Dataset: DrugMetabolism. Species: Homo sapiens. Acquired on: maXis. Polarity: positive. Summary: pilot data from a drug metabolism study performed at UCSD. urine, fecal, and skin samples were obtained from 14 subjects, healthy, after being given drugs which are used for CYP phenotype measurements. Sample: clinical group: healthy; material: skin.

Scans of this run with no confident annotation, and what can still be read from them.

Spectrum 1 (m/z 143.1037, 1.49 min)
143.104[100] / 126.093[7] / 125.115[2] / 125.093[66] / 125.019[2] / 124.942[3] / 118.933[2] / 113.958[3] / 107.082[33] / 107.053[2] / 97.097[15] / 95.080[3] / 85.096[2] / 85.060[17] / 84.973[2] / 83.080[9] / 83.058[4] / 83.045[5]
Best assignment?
Tentative composition C6H16NaO2+. Another ion of the same compound would help confirm this. Estimated probability 0.81.

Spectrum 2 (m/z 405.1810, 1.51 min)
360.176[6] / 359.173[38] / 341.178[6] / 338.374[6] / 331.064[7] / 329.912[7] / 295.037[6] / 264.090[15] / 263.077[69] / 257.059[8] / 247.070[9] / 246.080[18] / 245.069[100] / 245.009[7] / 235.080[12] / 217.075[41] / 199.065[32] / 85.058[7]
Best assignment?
Tentative composition C24H25N2O4+. A better scan would help confirm this. Estimated probability 0.77.

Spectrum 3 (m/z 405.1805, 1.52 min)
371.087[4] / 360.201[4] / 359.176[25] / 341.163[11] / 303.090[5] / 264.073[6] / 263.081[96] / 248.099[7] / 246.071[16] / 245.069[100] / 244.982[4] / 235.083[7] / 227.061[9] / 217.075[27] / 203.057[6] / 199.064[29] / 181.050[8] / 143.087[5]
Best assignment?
Tentative composition C24H25N2O4+. A better scan would help confirm this. Estimated probability 0.77.

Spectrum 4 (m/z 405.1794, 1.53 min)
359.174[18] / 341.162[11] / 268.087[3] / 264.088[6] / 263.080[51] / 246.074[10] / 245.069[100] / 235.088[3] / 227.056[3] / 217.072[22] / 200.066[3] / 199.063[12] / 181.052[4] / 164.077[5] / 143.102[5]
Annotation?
Tentative composition C24H25N2O4+. A better scan would help confirm this. Estimated probability 0.73.

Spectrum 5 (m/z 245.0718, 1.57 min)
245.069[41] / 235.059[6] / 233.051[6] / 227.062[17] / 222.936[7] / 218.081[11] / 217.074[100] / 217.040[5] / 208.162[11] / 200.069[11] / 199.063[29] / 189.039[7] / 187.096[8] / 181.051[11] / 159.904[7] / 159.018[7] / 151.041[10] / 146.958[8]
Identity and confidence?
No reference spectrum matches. Candidate ion formulas, none certain: C13H10FN2O2+, score 0.12. Losses from the precursor: H2O to 227.062.

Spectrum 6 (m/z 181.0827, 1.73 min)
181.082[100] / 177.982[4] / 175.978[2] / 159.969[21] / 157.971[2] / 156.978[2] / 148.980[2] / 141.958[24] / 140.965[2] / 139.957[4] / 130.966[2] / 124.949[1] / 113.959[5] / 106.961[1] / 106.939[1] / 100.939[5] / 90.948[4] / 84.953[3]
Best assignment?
Likely inorganic or metal-containing ion. Estimated probability 0.80.

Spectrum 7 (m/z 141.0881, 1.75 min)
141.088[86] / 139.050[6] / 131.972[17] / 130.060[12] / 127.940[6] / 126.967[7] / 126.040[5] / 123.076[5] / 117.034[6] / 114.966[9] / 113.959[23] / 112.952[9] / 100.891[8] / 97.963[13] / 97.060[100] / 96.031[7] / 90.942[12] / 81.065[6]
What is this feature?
Tentative composition C6H14NaO2+. A better scan would help confirm this. Much of the strong signal is not assigned to this ion.

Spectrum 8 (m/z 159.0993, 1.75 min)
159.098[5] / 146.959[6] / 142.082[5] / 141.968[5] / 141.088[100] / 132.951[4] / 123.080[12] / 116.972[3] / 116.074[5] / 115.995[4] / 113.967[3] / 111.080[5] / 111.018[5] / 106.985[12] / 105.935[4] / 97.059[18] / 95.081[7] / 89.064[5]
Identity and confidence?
Tentative composition C6H16NaO3+. Another ion of the same compound would help confirm this. Estimated probability 0.58.

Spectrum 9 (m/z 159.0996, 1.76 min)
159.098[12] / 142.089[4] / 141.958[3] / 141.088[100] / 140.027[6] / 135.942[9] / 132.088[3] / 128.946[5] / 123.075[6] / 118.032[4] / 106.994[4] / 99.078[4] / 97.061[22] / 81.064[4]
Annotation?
Tentative composition C8H15O3+. A better scan would help confirm this.

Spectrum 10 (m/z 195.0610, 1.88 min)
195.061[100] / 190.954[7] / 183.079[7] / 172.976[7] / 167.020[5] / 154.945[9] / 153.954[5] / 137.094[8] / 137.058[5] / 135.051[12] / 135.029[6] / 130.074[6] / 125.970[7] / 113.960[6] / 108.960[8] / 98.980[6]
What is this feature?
Tentative composition C8H12NaO4+. A better scan would help confirm this.

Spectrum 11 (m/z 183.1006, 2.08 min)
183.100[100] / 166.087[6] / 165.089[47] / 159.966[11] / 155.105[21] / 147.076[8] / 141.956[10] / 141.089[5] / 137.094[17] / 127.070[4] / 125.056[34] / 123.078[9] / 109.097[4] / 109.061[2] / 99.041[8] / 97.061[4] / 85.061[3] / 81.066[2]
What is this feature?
Tentative composition C10H15O3+.

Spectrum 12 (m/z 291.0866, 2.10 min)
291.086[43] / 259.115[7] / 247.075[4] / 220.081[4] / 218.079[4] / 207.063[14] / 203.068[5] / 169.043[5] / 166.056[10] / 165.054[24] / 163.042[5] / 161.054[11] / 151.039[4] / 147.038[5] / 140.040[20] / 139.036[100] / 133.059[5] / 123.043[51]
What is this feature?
Ion formula C15H15O6+; adduct and structure open. A better scan would help confirm this.

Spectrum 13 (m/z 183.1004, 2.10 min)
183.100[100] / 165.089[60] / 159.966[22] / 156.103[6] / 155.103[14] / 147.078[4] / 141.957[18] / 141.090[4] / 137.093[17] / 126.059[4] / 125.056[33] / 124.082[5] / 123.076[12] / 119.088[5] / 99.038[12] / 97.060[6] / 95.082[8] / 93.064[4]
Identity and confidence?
Ion formula C10H15O3+; adduct and structure open. A better scan would help confirm this.

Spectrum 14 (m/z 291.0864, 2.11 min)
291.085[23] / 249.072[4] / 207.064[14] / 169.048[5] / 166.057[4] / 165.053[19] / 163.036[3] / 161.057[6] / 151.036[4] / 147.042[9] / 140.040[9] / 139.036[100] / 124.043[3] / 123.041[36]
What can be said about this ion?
Ion formula C15H15O6+; adduct and structure open. A better scan would help confirm this. Much of the strong signal is not assigned to this ion.

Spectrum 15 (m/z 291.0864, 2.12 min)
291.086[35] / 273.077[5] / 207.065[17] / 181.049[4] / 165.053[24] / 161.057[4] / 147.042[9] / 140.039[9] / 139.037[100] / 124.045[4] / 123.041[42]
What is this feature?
Ion formula C15H15O6+; adduct and structure open. A better scan would help confirm this. Much of the strong signal is not assigned to this ion.

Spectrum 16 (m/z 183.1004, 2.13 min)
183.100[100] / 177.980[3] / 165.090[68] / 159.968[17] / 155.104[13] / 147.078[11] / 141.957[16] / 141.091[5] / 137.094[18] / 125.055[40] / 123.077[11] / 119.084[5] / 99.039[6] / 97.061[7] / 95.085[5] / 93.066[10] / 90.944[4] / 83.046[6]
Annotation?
Ion formula C10H15O3+; adduct and structure open. A better scan would help confirm this.

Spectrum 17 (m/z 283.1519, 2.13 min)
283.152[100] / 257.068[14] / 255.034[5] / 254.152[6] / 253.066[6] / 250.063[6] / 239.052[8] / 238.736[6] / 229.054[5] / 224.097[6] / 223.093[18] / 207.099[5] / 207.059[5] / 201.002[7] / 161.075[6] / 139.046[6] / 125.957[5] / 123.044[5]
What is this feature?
Tentative composition C15H23O5+. A better scan would help confirm this.

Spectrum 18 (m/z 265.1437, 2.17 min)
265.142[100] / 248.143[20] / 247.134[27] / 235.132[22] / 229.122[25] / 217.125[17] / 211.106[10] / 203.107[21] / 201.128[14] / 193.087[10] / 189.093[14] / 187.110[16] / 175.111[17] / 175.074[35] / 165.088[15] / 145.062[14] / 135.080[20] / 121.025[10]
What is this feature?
Peaks explained: 247.134 C15H19O3+, 235.132 C14H19O3+, 229.122 C15H17O2+, 175.074 C11H11O2+. Likely formula C15H20O4 ([M+H]+, ion C15H21O4+). Estimated probability 0.77.
Candidates for C15H20O4 [M+H]+, with the chance of each: Michelenolide, C=C1C(=O)OC2C1CCC1(C)OC1CCC1(C)OC21 15%; 14-Hydroxy-Parthenolide, C=C1C(=O)OC2C1CCC(CO)=CCCC1(C)OC21 15%; Coronopilin, C=C1C(=O)OC2C1CCC(C)C1(O)CCC(=O)C21C 10%; something else 60%

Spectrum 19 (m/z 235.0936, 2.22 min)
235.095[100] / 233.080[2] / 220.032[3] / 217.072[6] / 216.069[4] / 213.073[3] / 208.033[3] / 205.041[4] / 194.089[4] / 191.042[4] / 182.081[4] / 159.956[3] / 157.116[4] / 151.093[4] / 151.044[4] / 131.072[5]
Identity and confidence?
Tentative composition C13H15O4+. Possibly formed in the source.

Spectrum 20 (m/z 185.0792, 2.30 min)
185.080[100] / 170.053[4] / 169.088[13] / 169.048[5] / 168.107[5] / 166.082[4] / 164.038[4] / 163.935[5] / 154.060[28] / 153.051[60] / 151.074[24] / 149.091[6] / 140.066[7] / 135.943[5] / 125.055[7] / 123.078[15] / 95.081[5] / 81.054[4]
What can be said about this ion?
Ion formula C9H13O4+; adduct and structure open. A better scan would help confirm this. Much of the strong signal is not assigned to this ion.

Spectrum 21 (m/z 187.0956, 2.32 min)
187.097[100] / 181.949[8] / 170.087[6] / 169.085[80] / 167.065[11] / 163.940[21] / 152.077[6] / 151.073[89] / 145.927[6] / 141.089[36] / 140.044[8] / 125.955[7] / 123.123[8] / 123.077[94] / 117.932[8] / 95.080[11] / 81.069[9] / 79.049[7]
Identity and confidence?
Main product ions: 169.085 C9H13O3+, 151.073 C9H11O2+, 141.089 C8H13O2+, 81.069 C6H9+. Likely formula C9H14O4 ([M+H]+, ion C9H15O4+). Estimated probability 0.92.

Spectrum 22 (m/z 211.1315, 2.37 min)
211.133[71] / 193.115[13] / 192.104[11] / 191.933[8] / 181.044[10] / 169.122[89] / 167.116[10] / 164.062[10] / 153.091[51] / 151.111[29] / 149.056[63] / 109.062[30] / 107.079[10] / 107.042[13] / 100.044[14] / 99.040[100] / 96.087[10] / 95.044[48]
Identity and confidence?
Ion formula C12H19O3+; adduct and structure open. A better scan would help confirm this. Much of the strong signal is not assigned to this ion.

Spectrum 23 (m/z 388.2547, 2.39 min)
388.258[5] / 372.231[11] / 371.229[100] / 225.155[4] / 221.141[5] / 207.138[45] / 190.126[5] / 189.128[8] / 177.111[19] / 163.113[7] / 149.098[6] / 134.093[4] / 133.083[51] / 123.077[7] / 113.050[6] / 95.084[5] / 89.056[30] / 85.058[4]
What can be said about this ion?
Tentative composition C16H38NO9+. Another ion of the same compound would help confirm this. Estimated probability 0.87.

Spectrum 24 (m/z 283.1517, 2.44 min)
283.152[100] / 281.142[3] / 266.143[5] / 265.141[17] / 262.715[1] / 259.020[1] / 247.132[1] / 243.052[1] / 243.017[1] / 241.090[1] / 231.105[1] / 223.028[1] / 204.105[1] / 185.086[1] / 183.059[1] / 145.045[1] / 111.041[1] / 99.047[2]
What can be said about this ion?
Tentative composition C15H23O5+. A better scan would help confirm this. Estimated probability 0.83.
Candidates for C15H22O5 [M+H]+, with the chance of each: artemisinin, CC1CCC2C(C)C(=O)OC3OC4(C)CCC1C32OO4 11%; 11-O-debenzoyltashironin, CC1CCC2(O)C13CC(=O)C1(C)C(O)(OCC21C)C3O 5%; C=C1C(O)OC2OC3(C)CCC4C(C)CCC1C24OO3 4%; something else 80%

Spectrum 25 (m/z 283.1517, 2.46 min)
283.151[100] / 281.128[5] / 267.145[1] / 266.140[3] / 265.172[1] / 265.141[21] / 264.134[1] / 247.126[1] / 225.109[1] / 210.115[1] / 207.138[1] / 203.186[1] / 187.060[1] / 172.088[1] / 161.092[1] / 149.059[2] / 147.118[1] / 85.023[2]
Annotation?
Tentative composition C15H23O5+. A better scan would help confirm this. Estimated probability 0.81.
Candidates for C15H22O5 [M+H]+, with the chance of each: artemisinin, CC1CCC2C(C)C(=O)OC3OC4(C)CCC1C32OO4 11%; 11-O-debenzoyltashironin, CC1CCC2(O)C13CC(=O)C1(C)C(O)(OCC21C)C3O 5%; C=C1C(O)OC2OC3(C)CCC4C(C)CCC1C24OO3 4%; something else 80%
